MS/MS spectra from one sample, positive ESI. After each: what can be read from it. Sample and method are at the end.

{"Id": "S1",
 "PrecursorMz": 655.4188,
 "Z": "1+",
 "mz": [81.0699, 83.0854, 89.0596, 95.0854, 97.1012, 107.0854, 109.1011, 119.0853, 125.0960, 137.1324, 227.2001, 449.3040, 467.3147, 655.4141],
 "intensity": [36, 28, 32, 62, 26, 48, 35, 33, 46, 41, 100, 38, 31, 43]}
By mass alone: 125.0960 C8H13O+, 107.0854 C8H11+, 95.0854 C7H11+. Tentative formulas, best first: C39H59O8+, score 0.70; C33H60N4O7P+, score 0.24. The first would be C39H58O8 as [M+H]+. Eluted at 6.8 min.

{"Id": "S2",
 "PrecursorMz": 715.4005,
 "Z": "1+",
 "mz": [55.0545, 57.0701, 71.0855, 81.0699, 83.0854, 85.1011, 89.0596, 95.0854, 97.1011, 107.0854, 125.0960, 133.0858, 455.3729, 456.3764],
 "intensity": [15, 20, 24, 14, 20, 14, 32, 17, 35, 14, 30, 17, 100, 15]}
By mass alone: 125.0960 C8H13O+, 97.1011 C7H13+, 89.0596 C4H9O2+. Possible markers: 89.0596 (polyethylene glycol unit). Tentative formulas, best first: C35H59N2O13+, score 0.34. Eluted at 6.8 min.

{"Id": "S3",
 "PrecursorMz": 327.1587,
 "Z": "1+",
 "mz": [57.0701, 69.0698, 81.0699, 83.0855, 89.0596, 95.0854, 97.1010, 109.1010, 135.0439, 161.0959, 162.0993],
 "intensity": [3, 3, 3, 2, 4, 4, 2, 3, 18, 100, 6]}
Ion C20H23O4+, likely [M+H]+ of C20H22O4; structure open. Estimated probability 0.88. Eluted at 7.0 min.

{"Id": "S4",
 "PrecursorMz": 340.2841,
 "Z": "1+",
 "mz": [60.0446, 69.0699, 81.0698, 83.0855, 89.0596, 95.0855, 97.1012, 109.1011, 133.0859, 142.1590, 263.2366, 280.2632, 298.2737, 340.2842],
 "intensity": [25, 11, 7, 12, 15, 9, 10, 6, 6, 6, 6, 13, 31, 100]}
Precursor loses C2H2O to 298.2737, C2H4O2 to 280.2632. Ion C20H38NO3+, likely [M+H]+ of C20H37NO3; structure open. Class: Fatty Acyls. Estimated probability 0.79. Eluted at 7.4 min.

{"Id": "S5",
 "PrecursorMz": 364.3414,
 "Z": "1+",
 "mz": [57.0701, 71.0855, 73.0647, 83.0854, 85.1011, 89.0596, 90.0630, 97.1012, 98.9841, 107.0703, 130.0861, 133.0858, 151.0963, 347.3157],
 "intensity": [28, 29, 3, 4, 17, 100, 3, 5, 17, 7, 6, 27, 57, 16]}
Precursor loses NH3 to 347.3157. Tentatively 2-[2-(2-tetradecoxyethoxy)ethoxy]ethanol, CCCCCCCCCCCCCCOCCOCCOCCO or a related isomer (C20H42O4, [M+NH4]+). Class: Organooxygen compounds. Estimated probability 0.69. Eluted at 7.5 min.
Chance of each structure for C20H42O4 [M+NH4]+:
  2-[2-(2-tetradecoxyethoxy)ethoxy]ethanol, CCCCCCCCCCCCCCOCCOCCOCCO: 69%
  something else: 31%

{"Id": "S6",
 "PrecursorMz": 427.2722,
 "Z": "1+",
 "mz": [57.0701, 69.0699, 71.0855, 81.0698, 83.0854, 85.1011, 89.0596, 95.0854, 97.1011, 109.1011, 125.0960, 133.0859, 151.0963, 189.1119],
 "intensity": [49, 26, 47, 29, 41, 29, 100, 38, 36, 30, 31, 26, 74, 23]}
Tentative composition C20H43O7S+. This ion alone may not settle the call. Estimated probability 0.57. Eluted at 7.5 min.

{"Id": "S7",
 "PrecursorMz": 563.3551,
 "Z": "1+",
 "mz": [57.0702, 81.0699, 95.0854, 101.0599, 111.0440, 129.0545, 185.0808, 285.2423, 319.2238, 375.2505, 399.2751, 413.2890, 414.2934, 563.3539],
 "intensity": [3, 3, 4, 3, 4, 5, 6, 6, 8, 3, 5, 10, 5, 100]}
Tentative composition C30H52NaO8+. Eluted at 7.5 min.

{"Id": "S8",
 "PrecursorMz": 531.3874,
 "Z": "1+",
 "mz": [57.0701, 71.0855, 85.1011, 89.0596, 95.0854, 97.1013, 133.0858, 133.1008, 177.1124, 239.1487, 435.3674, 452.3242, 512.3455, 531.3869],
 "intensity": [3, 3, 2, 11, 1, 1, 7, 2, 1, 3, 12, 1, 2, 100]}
Ion C27H56NaO8+, likely [M+Na]+ of C27H56O8; structure open. This ion alone may not settle the call. Estimated probability 0.70. Eluted at 7.6 min.

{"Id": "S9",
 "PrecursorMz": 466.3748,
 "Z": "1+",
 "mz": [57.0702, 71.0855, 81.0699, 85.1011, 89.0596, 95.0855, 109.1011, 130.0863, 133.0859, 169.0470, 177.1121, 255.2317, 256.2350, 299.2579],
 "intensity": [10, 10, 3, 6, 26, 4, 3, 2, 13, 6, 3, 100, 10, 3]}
Tentatively CCCCCCCCCCCCCC(=O)OCCOCCOCCOCCOCCO or a related isomer (C24H48O7, [M+NH4]+). Estimated probability 0.62. Eluted at 7.7 min.
Chance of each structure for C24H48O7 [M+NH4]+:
  CCCCCCCCCCCCCC(=O)OCCOCCOCCOCCOCCO: 62%
  something else: 38%

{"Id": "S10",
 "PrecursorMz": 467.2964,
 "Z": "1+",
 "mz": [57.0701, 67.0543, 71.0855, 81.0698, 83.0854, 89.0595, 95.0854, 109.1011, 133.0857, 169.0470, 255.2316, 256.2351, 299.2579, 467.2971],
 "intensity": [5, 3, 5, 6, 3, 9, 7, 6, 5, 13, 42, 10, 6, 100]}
Ion C24H44NaO7+, likely [M+Na]+ of C24H44O7; structure open. Estimated probability 0.77. Eluted at 7.7 min.

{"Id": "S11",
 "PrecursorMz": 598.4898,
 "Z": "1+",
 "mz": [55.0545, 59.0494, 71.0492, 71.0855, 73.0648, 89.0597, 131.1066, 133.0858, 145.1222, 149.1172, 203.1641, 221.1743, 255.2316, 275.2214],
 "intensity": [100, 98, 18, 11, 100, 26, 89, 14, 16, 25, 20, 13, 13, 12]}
Peaks explained: 131.1066 C7H15O2+, 73.0648 C4H9O+, 59.0494 C3H7O+, 55.0545 C4H7+. Tentative composition C31H68NO9+. Estimated probability 0.55. Eluted at 7.8 min.
Chance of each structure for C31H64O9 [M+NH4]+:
  OCCCCOCCCCOCCCCOCCCCOCCCCOCCCCOCCCCOCCCO (in silico): 11%
  something else: 89%

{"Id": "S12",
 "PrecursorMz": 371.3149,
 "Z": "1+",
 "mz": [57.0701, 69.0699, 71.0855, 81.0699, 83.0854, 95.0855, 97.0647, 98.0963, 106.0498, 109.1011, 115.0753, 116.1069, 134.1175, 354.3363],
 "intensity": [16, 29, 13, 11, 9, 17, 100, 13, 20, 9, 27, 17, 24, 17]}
Assigned ions: 115.0753 C6H11O2+, 97.0647 C6H9O+, 69.0699 C5H9+. Ion C22H43O4+, likely [M+H]+ of C22H42O4; structure open. Estimated probability 0.86. Eluted at 7.9 min.

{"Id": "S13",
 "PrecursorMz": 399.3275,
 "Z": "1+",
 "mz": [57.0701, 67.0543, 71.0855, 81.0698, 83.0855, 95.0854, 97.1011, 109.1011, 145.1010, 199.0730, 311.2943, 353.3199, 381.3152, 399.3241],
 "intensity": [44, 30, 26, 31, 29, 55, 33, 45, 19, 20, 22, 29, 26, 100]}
Tentative composition C27H43O2+. Estimated probability 0.80. Eluted at 7.9 min.

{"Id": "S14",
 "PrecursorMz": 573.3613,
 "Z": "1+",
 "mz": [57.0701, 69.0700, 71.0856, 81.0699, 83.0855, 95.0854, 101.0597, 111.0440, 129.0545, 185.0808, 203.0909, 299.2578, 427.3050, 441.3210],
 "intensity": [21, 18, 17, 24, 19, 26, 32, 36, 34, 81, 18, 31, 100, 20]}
Tentative composition C30H53O10+. This scan alone may not settle the call. Estimated probability 0.66. Eluted at 7.9 min.

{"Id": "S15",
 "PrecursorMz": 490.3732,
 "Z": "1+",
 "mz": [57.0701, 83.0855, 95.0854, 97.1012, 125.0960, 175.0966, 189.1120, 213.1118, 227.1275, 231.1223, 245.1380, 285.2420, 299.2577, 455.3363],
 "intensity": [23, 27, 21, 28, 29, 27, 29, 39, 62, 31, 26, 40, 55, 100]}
Precursor loses H2O + NH3 to 455.3363. Peaks explained: 455.3363 C26H47O6+, 299.2577 C18H35O3+, 285.2420 C17H33O3+, 231.1223 C11H19O5+, 227.1275 C12H19O4+, 213.1118 C11H17O4+. Tentatively CCCCCCCCCCCC(=O)OC(CO)COC(=O)CCCCCCCC(=O)OCC or a related isomer (C26H48O7, [M+NH4]+). Class: Glycerolipids. Estimated probability 0.52. Eluted at 8.1 min.

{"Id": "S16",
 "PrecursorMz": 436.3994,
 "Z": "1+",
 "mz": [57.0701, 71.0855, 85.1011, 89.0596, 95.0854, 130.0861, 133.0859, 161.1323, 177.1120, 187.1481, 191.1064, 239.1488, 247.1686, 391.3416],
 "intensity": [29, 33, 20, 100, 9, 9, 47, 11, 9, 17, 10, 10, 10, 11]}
Precursor loses C2H7N to 391.3416. Ion C24H54NO5+, likely [M+NH4]+ of C24H50O5; structure open. Estimated probability 0.83. Eluted at 8.1 min.
Chance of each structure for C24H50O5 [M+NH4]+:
  2-[2-[2-(2-hexadecoxyethoxy)ethoxy]ethoxy]ethanol, CCCCCCCCCCCCCCCCOCCOCCOCCOCCO: 49%
  something else: 51%

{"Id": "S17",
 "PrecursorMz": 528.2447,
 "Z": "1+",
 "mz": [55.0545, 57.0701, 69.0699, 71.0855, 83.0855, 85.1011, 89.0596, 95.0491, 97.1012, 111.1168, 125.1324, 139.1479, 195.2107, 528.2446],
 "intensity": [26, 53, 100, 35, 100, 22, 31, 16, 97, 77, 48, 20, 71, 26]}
Main product ions: 111.1168 C8H15+, 97.1012 C7H13+, 83.0855 C6H11+, 69.0699 C5H9+. Tentative composition C26H42NO6S2+. Estimated probability 0.51. Eluted at 8.2 min.

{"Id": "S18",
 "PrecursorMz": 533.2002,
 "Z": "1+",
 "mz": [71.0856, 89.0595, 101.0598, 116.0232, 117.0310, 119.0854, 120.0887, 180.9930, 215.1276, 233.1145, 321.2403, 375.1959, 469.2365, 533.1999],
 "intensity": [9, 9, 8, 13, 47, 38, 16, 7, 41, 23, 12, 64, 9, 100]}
By mass alone: 119.0854 C9H11+, 89.0595 C4H9O2+, 71.0856 C5H11+. Eluted at 8.2 min.

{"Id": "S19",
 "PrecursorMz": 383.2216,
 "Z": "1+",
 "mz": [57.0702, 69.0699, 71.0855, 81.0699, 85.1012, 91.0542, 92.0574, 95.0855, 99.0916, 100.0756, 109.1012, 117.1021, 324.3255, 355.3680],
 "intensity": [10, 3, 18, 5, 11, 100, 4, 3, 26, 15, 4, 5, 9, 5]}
Assigned ions: 91.0542 C7H7+, 85.1012 C6H13+, 71.0855 C5H11+, 57.0702 C4H9+. Ion C24H31O4+, likely [M+H]+ of C24H30O4; structure open. Class: Benzene and substituted derivatives. Estimated probability 0.86. Eluted at 8.3 min.
Chance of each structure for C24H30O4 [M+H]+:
  dibenzyl decanedioate, O=C(CCCCCCCCC(=O)OCc1ccccc1)OCc1ccccc1: 18%
  2-O-benzyl 1-O-nonyl benzene-1,2-dicarboxylate, CCCCCCCCCOC(=O)c1ccccc1C(=O)OCc1ccccc1: 3%
  something else: 79%

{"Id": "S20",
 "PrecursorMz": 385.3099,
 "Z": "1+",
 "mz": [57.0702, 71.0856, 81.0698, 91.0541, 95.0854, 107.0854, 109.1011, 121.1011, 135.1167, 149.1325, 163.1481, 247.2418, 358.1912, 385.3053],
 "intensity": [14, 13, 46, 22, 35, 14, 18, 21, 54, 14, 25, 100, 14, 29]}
Fragments: 247.2418 C18H31+, 135.1167 C10H15+, 95.0854 C7H11+, 81.0698 C6H9+. Tentative composition C26H41O2+. Estimated probability 0.83. Eluted at 8.3 min.

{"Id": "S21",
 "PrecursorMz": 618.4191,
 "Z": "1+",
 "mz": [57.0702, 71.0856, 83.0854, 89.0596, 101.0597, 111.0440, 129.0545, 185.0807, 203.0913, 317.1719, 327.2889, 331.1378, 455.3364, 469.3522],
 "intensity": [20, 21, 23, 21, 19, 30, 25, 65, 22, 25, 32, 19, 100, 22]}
Main product ions: 455.3364 C26H47O6+, 327.2889 C20H39O3+, 185.0807 C9H13O4+. Tentative composition C32H60NO10+. Eluted at 8.5 min.

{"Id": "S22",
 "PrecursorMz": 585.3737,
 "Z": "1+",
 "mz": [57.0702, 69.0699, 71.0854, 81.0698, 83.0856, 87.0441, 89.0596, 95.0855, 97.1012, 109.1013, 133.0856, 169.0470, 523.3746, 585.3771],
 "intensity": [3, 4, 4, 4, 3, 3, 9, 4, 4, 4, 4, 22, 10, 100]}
By mass alone: 133.0856 C6H13O3+, 95.0855 C7H11+, 89.0596 C4H9O2+. Possible markers: 133.0856 (polyethylene glycol unit), 89.0596 (polyethylene glycol unit). Tentative formulas, best first: C33H54NaO7+, score 0.11. Eluted at 8.5 min.

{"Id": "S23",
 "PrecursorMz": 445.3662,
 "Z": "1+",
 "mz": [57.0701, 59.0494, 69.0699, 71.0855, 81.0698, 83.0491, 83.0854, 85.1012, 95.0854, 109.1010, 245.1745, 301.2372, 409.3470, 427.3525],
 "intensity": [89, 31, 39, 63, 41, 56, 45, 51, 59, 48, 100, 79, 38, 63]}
Ion C29H49O3+, likely [M+H]+ of C29H48O3; structure open. Class: Steroids and steroid derivatives. This scan alone may not settle the call. Estimated probability 0.79. Eluted at 8.6 min.
Chance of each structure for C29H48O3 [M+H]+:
  CCC(CCC(C)C1CCC2C3CC(O)(O)C4=CC(=O)CCC4(C)C3CCC12C)C(C)C (in silico): 7%
  CCC(CCC(C)C1CCC2C3CC(OO)C4=CC(=O)CCC4(C)C3CCC12C)C(C)C: 3%
  something else: 90%

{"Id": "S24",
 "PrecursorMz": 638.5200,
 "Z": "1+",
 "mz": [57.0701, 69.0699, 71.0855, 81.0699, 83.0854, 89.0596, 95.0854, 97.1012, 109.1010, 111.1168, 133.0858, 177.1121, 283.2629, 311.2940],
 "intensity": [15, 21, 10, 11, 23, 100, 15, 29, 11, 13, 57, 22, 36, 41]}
Fragments: 311.2940 C20H39O2+, 283.2629 C18H35O2+, 97.1012 C7H13+, 95.0854 C7H11+, 83.0854 C6H11+, 69.0699 C5H9+. Tentatively CCCCCCCCC=CCCCCCCCCOCCOCCOCCOCCOCCOCCOCCOCCO or a related isomer (C34H68O9, [M+NH4]+). Class: Organooxygen compounds. Estimated probability 0.53. Eluted at 8.8 min.
Chance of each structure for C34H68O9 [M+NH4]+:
  CCCCCCCCC=CCCCCCCCCOCCOCCOCCOCCOCCOCCOCCOCCO: 53%
  CCCCCCCCC=CCCCCCCCCC(O)COCCOCCOCCOCCOCCOCCOCCO: 6%
  something else: 41%

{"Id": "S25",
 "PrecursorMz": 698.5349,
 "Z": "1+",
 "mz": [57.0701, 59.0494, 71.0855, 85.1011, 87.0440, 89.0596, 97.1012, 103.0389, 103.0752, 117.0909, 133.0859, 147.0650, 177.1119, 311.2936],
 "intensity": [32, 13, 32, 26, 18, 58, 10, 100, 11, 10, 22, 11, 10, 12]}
By mass alone: 103.0389 C4H7O3+, 89.0596 C4H9O2+, 57.0701 C4H9+. Possible markers: 89.0596 (polyethylene glycol unit). Eluted at 9.2 min.

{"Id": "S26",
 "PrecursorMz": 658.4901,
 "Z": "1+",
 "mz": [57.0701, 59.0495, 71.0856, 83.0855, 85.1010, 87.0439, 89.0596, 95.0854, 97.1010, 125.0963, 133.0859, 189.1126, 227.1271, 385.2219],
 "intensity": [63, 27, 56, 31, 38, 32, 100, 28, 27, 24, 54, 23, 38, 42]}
Tentative composition C36H68NO9+. Eluted at 9.4 min.

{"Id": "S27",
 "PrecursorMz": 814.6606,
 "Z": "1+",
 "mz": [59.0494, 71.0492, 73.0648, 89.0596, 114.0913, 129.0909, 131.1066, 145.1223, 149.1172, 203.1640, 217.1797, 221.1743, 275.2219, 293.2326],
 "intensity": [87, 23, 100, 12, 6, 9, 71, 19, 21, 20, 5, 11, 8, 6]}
Ion C43H92NO12+, likely [M+NH4]+ of C43H88O12; structure open. This scan alone may not settle the call. Estimated probability 0.75. Eluted at 9.5 min.

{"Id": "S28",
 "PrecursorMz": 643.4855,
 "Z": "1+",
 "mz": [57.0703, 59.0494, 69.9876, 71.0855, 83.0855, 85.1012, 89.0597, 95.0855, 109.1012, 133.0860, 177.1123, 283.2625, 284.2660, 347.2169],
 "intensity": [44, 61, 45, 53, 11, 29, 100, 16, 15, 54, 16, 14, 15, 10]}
By mass alone: 133.0860 C6H13O3+, 89.0597 C4H9O2+, 59.0494 C3H7O+. Possible markers: 133.0860 (polyethylene glycol unit), 89.0597 (polyethylene glycol unit). Eluted at 9.6 min.

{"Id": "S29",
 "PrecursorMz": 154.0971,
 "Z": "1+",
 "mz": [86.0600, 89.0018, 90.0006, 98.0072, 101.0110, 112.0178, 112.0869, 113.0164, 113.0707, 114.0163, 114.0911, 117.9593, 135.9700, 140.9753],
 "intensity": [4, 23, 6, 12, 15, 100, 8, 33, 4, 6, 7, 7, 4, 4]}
Ion C7H12N3O+, likely [M+H]+ of C7H11N3O; structure open. Much of the strong signal is not assigned to this ion. Eluted at 9.7 min.

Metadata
Source given for the study: built environment
Instrument: Q Exactive
Preparation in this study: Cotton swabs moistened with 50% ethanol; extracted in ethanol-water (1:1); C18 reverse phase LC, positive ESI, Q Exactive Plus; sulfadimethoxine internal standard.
Sample: method: C18 positive ESI Q Exactive Plus; surface location: WomensRestroom_DoorHandle; setting: research building; extract: 50% ethanol; material: both metal part and wood surrounding (darkish area) surface swab
Study: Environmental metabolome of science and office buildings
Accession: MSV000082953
